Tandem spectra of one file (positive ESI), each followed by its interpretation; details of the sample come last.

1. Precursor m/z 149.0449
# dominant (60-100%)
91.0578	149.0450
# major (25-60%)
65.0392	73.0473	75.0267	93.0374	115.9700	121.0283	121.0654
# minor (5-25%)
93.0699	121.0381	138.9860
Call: No formula scored well. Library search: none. RT = 1.3 min

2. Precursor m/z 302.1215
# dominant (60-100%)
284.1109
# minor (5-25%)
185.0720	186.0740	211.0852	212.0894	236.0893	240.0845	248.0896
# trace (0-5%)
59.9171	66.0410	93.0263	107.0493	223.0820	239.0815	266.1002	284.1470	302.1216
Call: Losses from the precursor: H2O to 284.1109. Tentative formulas, best first: C11H21NNaO7+, score 0.89. Top candidate: [M+Na]+ of C11H21NO7. Under C11H21NNaO7+: peaks explained: 284.1109 C11H19NNaO6+, 240.0845 C9H15NNaO5+, 212.0894 C8H15NNaO4+, 186.0740 C6H13NNaO4+. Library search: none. RT = 1.3 min

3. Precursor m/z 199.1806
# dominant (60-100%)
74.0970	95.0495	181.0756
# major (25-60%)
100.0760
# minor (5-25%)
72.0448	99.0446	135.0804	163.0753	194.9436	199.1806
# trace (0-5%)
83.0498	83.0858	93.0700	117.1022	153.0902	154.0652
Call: Likely formula C11H22N2O ([M+H]+, ion C11H23N2O+). Likely class: Organic carbonic acids and derivatives. RT = 1.3 min.
Peak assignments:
72.0448 C3H6NO+
74.0970 C4H12N+
83.0858 C6H11+
95.0495 C6H7O+
100.0760 C5H10NO+ (C6H13N lost)
199.1806 C11H23N2O+ precursor
Structure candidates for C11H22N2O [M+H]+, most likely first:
3-cyclohexyl-1,1-diethylurea, CCN(CC)C(=O)NC1CCCCC1: 0.39
none of these: 0.61

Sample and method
The study covers: Botrytis cinerea, Bacillus subtilis
Acquired on: Q Exactive HF
Study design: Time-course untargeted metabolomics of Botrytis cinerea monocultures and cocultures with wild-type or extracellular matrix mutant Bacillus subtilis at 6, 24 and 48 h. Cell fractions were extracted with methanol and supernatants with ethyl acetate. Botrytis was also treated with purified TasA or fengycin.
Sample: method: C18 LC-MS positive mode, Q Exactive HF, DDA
Title: Botrytis-Bacillus - Interaction
Keywords: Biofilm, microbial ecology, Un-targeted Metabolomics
